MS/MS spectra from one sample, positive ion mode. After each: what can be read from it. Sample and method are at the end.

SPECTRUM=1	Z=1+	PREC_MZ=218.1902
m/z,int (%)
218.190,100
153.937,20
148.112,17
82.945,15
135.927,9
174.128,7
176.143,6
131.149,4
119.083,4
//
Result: Losses from the precursor: C3H6 to 176.143. Fragments with one fitting formula: 148.112 C10H14N+. No confident formula. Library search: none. Retention 513 s.

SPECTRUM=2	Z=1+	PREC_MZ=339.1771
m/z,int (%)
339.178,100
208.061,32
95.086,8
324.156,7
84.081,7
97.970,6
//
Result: Fragments with one fitting formula: 95.086 C7H11+, 84.081 C5H10N+. Often a marker: 84.081 (lysine or pipecolate immonium); isomers are possible. No confident formula. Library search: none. Retention 186 s.

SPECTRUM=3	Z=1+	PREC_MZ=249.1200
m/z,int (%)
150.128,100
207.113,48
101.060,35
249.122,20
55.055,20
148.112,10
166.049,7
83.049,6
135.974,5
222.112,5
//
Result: [M+Na]+ of C11H18N2O3; best candidate, uncertain: pentobarbital, CCCC(C)C1(CC)C(=O)NC(=O)NC1=O. This ion alone may not settle the call. Retention 172 s.
Peak assignments: m/z 249.122 C11H18N2NaO3+ precursor | m/z 207.113 C11H15N2O2+ (H3NaO lost) | m/z 166.049 C8H8NO3+ (C3H10NNa lost) | m/z 150.128 C10H16N+ (CH2NNaO3 lost) | m/z 148.112 C10H14N+ | m/z 101.060 C5H9O2+ | m/z 83.049 C5H7O+ | m/z 55.055 C4H7+

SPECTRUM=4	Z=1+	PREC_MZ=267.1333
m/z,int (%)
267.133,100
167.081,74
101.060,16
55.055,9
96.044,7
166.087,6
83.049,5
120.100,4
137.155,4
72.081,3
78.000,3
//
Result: Best ion formula, uncertain: C13H19N2O4+. Retention 54 s.
Peak assignments: m/z 267.133 C13H19N2O4+ precursor | m/z 167.081 C8H11N2O2+ | m/z 166.087 C9H12NO2+ | m/z 101.060 C5H9O2+ | m/z 96.044 C5H6NO+ | m/z 83.049 C5H7O+ | m/z 72.081 C4H10N+ | m/z 55.055 C4H7+

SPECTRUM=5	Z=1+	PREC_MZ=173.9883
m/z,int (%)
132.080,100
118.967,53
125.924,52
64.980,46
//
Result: Reads as inorganic or metal-containing ion. Retention 698 s.

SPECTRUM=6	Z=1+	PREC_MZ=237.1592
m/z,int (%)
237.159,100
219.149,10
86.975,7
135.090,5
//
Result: Ion formula C13H21N2O2+; adduct and structure open. Retention 129 s.

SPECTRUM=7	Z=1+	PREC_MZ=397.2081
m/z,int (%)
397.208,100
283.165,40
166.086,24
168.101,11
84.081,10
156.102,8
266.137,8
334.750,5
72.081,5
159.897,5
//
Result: Fragments with one fitting formula: 156.102 C8H14NO2+, 84.081 C5H10N+, 72.081 C4H10N+. Often a marker: 84.081 (lysine or pipecolate immonium); isomers are possible. No confident formula. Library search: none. Retention 144 s.

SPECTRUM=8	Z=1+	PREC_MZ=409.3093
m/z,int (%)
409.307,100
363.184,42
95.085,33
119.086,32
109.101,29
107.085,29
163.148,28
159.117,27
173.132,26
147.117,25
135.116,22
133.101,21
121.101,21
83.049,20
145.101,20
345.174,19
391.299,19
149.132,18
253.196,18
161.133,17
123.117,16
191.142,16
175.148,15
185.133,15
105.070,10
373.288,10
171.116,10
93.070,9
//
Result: Best ion formula, uncertain: C28H41O2+. Retention 315 s.
Peak assignments: m/z 409.307 C28H41O2+ precursor | m/z 391.299 C28H39O+ (H2O lost) | m/z 373.288 C28H37+ (2 H2O lost) | m/z 191.142 C13H19O+ | m/z 185.133 C14H17+ | m/z 175.148 C13H19+ | m/z 173.132 C13H17+ | m/z 171.116 C13H15+ | m/z 163.148 C12H19+ | m/z 161.133 C12H17+ | m/z 159.117 C12H15+ | m/z 149.132 C11H17+ | m/z 147.117 C11H15+ | m/z 145.101 C11H13+ | m/z 135.116 C10H15+ | m/z 133.101 C10H13+ | m/z 123.117 C9H15+ | m/z 121.101 C9H13+ | m/z 119.086 C9H11+ | m/z 109.101 C8H13+ | m/z 107.085 C8H11+ | m/z 105.070 C8H9+ | m/z 95.085 C7H11+ | m/z 93.070 C7H9+ | m/z 83.049 C5H7O+

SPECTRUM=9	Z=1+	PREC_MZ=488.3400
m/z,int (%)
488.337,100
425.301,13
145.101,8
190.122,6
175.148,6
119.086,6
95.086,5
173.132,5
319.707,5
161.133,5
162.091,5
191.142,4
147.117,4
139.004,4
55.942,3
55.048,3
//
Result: Fragments with one fitting formula: 173.132 C13H17+, 161.133 C12H17+, 147.117 C11H15+, 145.101 C11H13+. No confident formula. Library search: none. Retention 294 s.

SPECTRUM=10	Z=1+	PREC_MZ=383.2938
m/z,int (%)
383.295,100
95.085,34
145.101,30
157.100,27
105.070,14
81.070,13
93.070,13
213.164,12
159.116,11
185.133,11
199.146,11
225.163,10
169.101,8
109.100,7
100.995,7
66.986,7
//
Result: Best ion formula, uncertain: C26H39O2+. Likely class: Steroids and steroid derivatives. Retention 234 s.
Ranked candidates for C26H42O4 [M+H-2H2O]+: CC(CCC=CC=O)C1CCC2C3C(O)CC4CC(O)CCC4(C)C3CC(O)C12C (10%) | CCC1C(=O)C2C3CCC(C(C)CCC(=O)O)C3(C)CCC2C2(C)CCC(O)CC12 (7%) | not listed (83%)
Peak assignments: m/z 383.295 C26H39O2+ precursor | m/z 225.163 C17H21+ | m/z 213.164 C16H21+ | m/z 185.133 C14H17+ | m/z 169.101 C13H13+ | m/z 159.116 C12H15+ | m/z 157.100 C12H13+ | m/z 145.101 C11H13+ | m/z 109.100 C8H13+ | m/z 105.070 C8H9+ | m/z 95.085 C7H11+ | m/z 93.070 C7H9+ | m/z 81.070 C6H9+

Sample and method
Species: Rattus
MS platform: Q Exactive
Preparation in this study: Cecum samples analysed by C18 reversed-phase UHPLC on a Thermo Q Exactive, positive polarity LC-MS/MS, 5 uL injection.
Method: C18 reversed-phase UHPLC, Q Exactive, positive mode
Material: cecum
Data set: SEED - Rat Cecum
